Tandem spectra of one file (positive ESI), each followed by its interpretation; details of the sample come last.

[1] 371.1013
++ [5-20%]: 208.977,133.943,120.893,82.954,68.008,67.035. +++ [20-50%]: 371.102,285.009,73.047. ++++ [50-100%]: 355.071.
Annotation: Likely siloxane background ion. This scan alone may not settle the call. (p = 0.93). Observed at 1564 s. CE 21.

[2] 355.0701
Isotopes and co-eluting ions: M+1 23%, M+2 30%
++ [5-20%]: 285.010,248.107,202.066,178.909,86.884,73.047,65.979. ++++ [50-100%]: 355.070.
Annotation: Likely siloxane background ion. This scan alone may not settle the call. (p = 0.93). Observed at 1563 s. CE 21.

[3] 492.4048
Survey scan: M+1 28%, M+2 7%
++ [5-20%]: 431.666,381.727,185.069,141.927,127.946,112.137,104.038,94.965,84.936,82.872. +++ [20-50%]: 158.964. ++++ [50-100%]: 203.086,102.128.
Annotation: Ion formula probably C30H54NO4+. This scan alone may not settle the call. Observed at 1564 s. CE 21.

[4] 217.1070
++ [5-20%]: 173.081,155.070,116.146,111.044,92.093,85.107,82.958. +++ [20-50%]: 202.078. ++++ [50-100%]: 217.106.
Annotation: Ion formula probably C10H17O5+. The call may need more than this one scan. Observed at 1566 s. CE 21.

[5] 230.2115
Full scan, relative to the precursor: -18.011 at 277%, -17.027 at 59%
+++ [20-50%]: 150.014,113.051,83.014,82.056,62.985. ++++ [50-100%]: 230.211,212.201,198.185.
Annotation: Ion formula probably C13H28NO2+. (p = 0.89). Observed at 1564 s. CE 21.
Assigned peaks: 230.211 = C13H28NO2+ precursor | 212.201 = C13H26NO+ | 198.185 = C12H24NO+

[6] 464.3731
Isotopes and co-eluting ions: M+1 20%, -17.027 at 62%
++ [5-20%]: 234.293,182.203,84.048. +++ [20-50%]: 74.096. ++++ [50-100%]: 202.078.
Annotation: Ion formula probably C28H50NO4+. Observed at 1565 s. CE 21.

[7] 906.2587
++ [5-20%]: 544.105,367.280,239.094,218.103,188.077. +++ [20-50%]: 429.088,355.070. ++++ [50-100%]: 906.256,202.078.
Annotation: Likely siloxane background ion. (p = 0.95). Observed at 1565 s. CE 21.

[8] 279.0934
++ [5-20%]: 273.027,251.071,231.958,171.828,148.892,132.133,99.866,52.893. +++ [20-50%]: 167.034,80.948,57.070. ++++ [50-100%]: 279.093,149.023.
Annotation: Ion formula probably C18H16OP+. The call may need more than this one scan. Much of the strong signal is not assigned to this ion. The spectrum may be mixed. Observed at 1568 s. CE 21.

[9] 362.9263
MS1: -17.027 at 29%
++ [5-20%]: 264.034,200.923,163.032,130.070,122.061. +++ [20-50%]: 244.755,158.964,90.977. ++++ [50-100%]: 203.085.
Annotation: Likely salt cluster ion: C5H5O10Na6+. (p = 0.86). Observed at 1568 s. CE 21.

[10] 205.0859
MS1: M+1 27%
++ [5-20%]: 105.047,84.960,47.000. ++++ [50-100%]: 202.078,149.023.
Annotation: Ion formula probably C12H13O3+. Observed at 1567 s. CE 21.

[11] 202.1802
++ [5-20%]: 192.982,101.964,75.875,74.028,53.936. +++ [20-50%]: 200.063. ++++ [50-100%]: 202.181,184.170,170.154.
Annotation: Ion C11H24NO2+, likely [M+H]+ of C11H23NO2; structure open. This scan alone may not settle the call. (p = 0.91). Observed at 1566 s. CE 21.
Structure candidates for C11H23NO2 [M+H]+, most likely first: 20% 11-aminoundecanoicacid, NCCCCCCCCCCC(=O)O | 80% not listed
Assigned peaks: 202.181 = C11H24NO2+ precursor | 184.170 = C11H22NO+ | 170.154 = C10H20NO+

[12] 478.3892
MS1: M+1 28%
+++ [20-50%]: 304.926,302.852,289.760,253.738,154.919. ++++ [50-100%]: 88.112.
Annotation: Ion formula probably C29H52NO4+. Much of the strong signal is not assigned to this ion. Observed at 1565 s. CE 21.

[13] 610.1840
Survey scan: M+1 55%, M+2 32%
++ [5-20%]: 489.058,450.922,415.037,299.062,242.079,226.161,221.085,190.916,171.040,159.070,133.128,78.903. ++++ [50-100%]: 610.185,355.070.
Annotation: Likely siloxane background ion. This scan alone may not settle the call. (p = 0.93). Observed at 1565 s. CE 21.

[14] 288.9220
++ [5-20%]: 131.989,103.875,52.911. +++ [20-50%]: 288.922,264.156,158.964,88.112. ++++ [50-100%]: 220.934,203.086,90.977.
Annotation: Likely inorganic or metal-containing ion. (p = 0.80). Observed at 1565 s. CE 21.

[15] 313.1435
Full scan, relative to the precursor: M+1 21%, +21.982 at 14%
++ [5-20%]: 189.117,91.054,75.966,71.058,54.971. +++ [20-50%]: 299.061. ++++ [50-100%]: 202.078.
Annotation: Ion formula probably C19H21O4+. (p = 0.88). Observed at 1566 s. CE 21.
Structure candidates for C19H20O4 [M+H]+, most likely first: 10% Benzyl butyl phthalate, CCCCOC(=O)c1ccccc1C(=O)OCc1ccccc1 | 90% not listed
Assigned peaks: 202.078 = C16H10+• | 91.054 = C7H7+

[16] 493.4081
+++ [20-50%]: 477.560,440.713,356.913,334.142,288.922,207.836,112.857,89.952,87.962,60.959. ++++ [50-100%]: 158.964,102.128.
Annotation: Ion formula probably C30H54NO4+. What was isolated is the M+1 isotope of that ion. The spectrum may be mixed. Observed at 1564 s. CE 21.

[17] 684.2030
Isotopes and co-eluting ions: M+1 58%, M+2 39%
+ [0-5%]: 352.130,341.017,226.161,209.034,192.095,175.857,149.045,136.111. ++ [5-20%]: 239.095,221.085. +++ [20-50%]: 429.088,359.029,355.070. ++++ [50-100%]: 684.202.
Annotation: Likely siloxane background ion. (p = 0.95). Observed at 1564 s. CE 21.

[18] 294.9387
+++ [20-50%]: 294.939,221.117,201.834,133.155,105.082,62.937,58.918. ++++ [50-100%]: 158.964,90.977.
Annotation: Likely salt cluster ion: C4O4F6Na3+. (p = 0.94). Observed at 1564 s. CE 21.

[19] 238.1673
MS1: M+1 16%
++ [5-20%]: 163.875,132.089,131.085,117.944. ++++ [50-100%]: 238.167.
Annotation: Ion formula C18H21+; adduct and structure open. What was isolated is the M+1 isotope of that ion. Observed at 1568 s. CE 21.

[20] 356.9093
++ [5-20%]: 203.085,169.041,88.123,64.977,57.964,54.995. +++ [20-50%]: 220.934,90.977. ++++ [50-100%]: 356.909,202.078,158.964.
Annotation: Likely inorganic or metal-containing ion. (p = 0.80). Observed at 1567 s. CE 21.

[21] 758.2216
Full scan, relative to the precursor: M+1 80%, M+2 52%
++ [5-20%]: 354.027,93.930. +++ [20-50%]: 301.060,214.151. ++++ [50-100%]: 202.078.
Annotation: Likely siloxane background ion. This scan alone may not settle the call. (p = 0.93). Observed at 1566 s. CE 21.

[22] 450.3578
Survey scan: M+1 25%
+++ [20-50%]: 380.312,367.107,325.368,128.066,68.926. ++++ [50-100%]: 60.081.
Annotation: Ion formula probably C27H48NO4+. This scan alone may not settle the call. Observed at 1567 s. CE 21.

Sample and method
Organism: Homo sapiens; human cytomegalovirus
Acquired on: Thermo Orbitrap Exploris 240
Study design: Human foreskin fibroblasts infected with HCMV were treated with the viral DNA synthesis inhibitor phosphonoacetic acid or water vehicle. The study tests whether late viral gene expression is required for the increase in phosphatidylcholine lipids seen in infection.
This injection: strain: primary human foreskin fibroblasts (HFF); time: 72 hours post infection; material: cultured primary fibroblast cells; treatment: HCMV infection with phosphonoacetic acid; dose: 100 ug/mL; method: positive mode, reversed phase C18
Data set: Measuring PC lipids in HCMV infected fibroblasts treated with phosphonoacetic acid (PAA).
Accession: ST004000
